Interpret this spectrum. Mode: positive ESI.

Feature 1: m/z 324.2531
strong (>30%): 233.061 233.096 261.091
medium (5-30%): 117.070 [C9H9+] 119.086 [C9H11+] 131.086 [C10H11+] 159.117 [C12H15+] 279.070 279.098 306.280
ID: Tentative composition C19H34NO3+. Retention time: 4.3 min.

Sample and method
Species: Marinobacter
Instrument: Q Exactive
Preparation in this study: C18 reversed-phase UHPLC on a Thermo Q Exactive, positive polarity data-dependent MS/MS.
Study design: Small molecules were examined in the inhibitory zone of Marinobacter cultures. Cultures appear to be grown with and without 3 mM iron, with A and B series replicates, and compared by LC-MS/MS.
Sample: treatment: iron 3 mM
Project: Bacterial inhibitory zone exp 20190118
